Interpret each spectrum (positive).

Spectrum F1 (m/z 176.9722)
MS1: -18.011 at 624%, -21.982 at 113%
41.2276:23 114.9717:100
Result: Reads as inorganic or metal-containing ion. A better scan would help confirm this. Estimated probability 0.78. RT = 3.4 min Energy setting: 30.

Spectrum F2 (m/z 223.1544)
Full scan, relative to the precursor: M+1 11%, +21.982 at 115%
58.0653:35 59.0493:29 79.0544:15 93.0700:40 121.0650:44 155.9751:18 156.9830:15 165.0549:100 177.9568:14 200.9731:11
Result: Best ion formula, uncertain: C10H23O5+. Much of the strong signal is not assigned to this ion. RT = 3.4 min Energy setting: 30.

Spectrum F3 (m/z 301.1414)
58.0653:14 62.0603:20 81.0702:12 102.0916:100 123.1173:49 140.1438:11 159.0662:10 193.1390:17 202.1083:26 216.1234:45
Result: Composition C16H22NaO4+; not identified further. This ion alone may not settle the call. Much of the strong signal is not assigned to this ion. The spectrum may be mixed. RT = 3.4 min Energy setting: 30.

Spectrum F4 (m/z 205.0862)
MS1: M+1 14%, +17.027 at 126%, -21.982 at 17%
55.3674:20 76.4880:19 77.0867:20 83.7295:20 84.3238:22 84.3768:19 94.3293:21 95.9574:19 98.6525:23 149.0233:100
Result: Composition C12H13O3+; not identified further. Much of the strong signal is not assigned to this ion. RT = 3.4 min Energy setting: 30.

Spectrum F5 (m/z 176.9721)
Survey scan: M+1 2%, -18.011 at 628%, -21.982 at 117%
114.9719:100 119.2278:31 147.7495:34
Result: Reads as inorganic or metal-containing ion. A better scan would help confirm this. Estimated probability 0.78. RT = 3.5 min Energy setting: 30.

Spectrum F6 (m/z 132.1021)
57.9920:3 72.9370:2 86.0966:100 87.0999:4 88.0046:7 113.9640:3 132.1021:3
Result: [M+H]+ of C6H13NO2; a weak lead is Leucine, CC(C)CC(N)C(=O)O or something close to it. Likely class: Carboxylic acids and derivatives. Estimated probability 0.61. The spectrum may be mixed. RT = 3.5 min Energy setting: 30.
Annotated peaks: 86.0966 = C5H12N+ | 132.1021 = C6H14NO2+ (precursor)
Candidates for C6H13NO2 [M+H]+, with the chance of each: Leucine, CC(C)CC(N)C(=O)O, p=0.61 | Isoleucine, CCC(C)C(N)C(=O)O, p=0.07 | not listed, p=0.32

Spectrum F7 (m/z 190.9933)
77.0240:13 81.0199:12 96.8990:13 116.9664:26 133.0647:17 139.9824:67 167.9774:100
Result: Reads as inorganic or metal-containing ion. Estimated probability 0.80. RT = 3.5 min Energy setting: 30.

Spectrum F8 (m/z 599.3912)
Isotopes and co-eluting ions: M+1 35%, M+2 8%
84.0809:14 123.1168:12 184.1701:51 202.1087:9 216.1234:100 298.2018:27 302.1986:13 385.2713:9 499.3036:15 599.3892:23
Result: Ranked ion formulas (unconfirmed): C31H55N2O9+ (86% of fragment height). Under C31H55N2O9+: assigned ions: 499.3036 C25H43N2O8+, 385.2713 C20H37N2O5+, 298.2018 C16H28NO4+, 216.1234 C10H18NO4+, 202.1087 C9H16NO4+, 184.1701 C11H22NO+, 123.1168 C9H15+, 84.0809 C5H10N+. RT = 3.5 min Energy setting: 30.

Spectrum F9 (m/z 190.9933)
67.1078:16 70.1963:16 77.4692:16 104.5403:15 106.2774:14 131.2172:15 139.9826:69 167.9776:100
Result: Reads as inorganic or metal-containing ion. A better scan would help confirm this. Estimated probability 0.78. RT = 3.6 min Energy setting: 30.

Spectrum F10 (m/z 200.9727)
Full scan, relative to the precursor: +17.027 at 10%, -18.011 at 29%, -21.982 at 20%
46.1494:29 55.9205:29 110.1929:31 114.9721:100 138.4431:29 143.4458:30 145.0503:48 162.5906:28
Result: Reads as inorganic or metal-containing ion. A better scan would help confirm this. Estimated probability 0.78. RT = 3.6 min Energy setting: 30.

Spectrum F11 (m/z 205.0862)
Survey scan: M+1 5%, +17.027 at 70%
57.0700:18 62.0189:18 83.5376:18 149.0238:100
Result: Composition C12H13O3+; not identified further. Estimated probability 0.95. RT = 3.6 min Energy setting: 30.
Annotated peaks: 57.0700 = C4H9+ | 149.0238 = C8H5O3+
Candidates for C12H14O4 [M+H-H2O]+, with the chance of each: Monobutyl phthalate, CCCCOC(=O)c1ccccc1C(=O)O, p=0.30 | not listed, p=0.70

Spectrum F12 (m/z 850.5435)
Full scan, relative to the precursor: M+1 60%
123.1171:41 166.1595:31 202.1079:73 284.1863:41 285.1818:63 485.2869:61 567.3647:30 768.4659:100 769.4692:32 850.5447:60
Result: Low-mass fragments fit 166.1595 C11H20N+, 123.1171 C9H15+. RT = 3.6 min Energy setting: 30.

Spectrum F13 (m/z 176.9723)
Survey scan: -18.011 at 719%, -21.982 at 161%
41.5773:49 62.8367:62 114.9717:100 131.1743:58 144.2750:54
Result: Reads as inorganic or metal-containing ion. A better scan would help confirm this. Estimated probability 0.78. RT = 3.6 min Energy setting: 30.

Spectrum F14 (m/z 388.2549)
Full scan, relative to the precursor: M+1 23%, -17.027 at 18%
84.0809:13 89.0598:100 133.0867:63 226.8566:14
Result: Likely Octaethylene glycol, OCCOCCOCCOCCOCCOCCOCCOCCO (C16H34O9, [M+NH4]+). Estimated probability 0.89. RT = 3.6 min Energy setting: 30.
Annotated peaks: 89.0598 = C4H9O2+ from *CCOCCO | 133.0867 = C6H13O3+ from *CCOCCOCCO
Candidates for C16H34O9 [M+NH4]+, with the chance of each: Octaethylene glycol, OCCOCCOCCOCCOCCOCCOCCOCCO, p=0.89 | not listed, p=0.11

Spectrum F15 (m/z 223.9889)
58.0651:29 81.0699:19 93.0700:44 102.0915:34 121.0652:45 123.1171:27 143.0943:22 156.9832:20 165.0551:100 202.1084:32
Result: No confident match or formula. The spectrum may be mixed. RT = 3.6 min Energy setting: 30.

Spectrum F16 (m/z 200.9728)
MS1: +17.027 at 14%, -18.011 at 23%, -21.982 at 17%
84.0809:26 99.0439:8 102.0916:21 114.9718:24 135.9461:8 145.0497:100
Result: Reads as inorganic or metal-containing ion. A better scan would help confirm this. Estimated probability 0.78. RT = 3.6 min Energy setting: 30.

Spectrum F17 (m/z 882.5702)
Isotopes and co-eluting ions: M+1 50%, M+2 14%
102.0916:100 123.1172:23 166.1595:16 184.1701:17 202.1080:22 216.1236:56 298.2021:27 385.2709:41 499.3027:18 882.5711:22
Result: Low-mass fragments fit 166.1595 C11H20N+, 123.1172 C9H15+, 102.0916 C5H12NO+. RT = 3.6 min Energy setting: 30.

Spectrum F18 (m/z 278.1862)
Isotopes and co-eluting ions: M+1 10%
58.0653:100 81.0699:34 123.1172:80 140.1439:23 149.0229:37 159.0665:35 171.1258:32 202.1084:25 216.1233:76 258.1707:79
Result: Reads as multiply charged ion. This ion alone may not settle the call. Estimated probability 0.90. RT = 3.7 min Energy setting: 30.

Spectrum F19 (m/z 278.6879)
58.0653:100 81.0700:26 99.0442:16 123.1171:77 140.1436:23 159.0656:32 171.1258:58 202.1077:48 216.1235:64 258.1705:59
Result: Low-mass fragments fit 58.0653 C3H8N+. The spectrum may be mixed. RT = 3.7 min Energy setting: 30.

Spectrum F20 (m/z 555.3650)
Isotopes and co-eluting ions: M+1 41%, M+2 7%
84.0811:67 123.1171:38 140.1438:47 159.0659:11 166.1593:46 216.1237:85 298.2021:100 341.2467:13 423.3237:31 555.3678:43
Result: Likely formula C29H50N2O8 ([M+H]+, ion C29H51N2O8+). Estimated probability 0.87. RT = 3.7 min Energy setting: 30.
Annotated peaks: 84.0811 = C5H10N+ | 123.1171 = C9H15+ | 140.1438 = C9H18N+ | 159.0659 = C7H11O4+ | 166.1593 = C11H20N+ | 216.1237 = C10H18NO4+ | 298.2021 = C16H28NO4+ | 423.3237 = C24H43N2O4+ | 555.3678 = C29H51N2O8+ (precursor)

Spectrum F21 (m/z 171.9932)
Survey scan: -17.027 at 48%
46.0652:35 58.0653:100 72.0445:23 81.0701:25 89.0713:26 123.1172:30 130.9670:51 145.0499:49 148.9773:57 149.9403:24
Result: Reads as inorganic or metal-containing ion. Estimated probability 0.80. RT = 3.7 min Energy setting: 30.

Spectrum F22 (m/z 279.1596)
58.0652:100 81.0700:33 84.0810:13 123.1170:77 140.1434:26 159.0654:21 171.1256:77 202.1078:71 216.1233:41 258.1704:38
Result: Low-mass fragments fit 159.0654 C7H11O4+, 140.1434 C9H18N+, 123.1170 C9H15+, 84.0810 C5H10N+, 81.0700 C6H9+, 58.0652 C3H8N+. The spectrum may be mixed. RT = 3.7 min Energy setting: 30.

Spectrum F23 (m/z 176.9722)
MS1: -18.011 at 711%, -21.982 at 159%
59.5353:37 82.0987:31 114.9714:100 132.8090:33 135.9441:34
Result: Reads as inorganic or metal-containing ion. A better scan would help confirm this. Estimated probability 0.78. RT = 3.7 min Energy setting: 30.

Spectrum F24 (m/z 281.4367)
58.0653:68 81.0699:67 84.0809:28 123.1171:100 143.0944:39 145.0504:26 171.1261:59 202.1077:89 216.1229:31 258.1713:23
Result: Low-mass fragments fit 81.0699 C6H9+, 58.0653 C3H8N+. The spectrum may be mixed. RT = 3.7 min Energy setting: 30.

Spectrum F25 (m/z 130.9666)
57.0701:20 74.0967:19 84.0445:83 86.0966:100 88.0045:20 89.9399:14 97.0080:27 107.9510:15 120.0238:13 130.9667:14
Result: Unknown. RT = 3.7 min Energy setting: 30.

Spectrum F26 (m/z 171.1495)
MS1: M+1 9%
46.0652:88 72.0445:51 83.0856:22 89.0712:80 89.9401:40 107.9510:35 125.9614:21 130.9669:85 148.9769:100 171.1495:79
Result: Best ion formula, uncertain: C9H19N2O+. RT = 3.7 min Energy setting: 30.

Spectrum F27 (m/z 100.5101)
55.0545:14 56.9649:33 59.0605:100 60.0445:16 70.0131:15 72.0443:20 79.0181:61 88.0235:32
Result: Not annotated. RT = 3.7 min Energy setting: 30.

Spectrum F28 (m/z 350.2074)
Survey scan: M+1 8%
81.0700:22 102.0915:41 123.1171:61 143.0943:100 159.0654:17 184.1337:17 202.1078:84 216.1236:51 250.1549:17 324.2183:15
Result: Reads as multiply charged ion. This ion alone may not settle the call. Estimated probability 0.90. RT = 3.7 min Energy setting: 30.

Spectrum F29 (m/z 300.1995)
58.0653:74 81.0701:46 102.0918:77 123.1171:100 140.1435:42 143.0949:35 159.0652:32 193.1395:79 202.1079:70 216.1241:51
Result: Low-mass fragments fit 140.1435 C9H18N+, 123.1171 C9H15+, 102.0918 C5H12NO+, 81.0701 C6H9+, 58.0653 C3H8N+. The spectrum may be mixed. RT = 3.7 min Energy setting: 30.

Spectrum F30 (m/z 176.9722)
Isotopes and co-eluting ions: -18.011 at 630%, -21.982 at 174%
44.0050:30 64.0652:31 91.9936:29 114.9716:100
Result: Reads as inorganic or metal-containing ion. A better scan would help confirm this. Estimated probability 0.78. RT = 3.8 min Energy setting: 30.

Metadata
MS platform: Thermo Orbitrap Exploris 120
Sample: strain: isolate D73; method: positive ion mode; material: sterilized milk culture; group: psychrophile; treatment: psychrophilic isolate inoculated, 6.5 C for 10 days; chromatography: Reversed phase; ACQUITY UPLC HSS T3 (150 x 2.1mm,1.8um)
Title: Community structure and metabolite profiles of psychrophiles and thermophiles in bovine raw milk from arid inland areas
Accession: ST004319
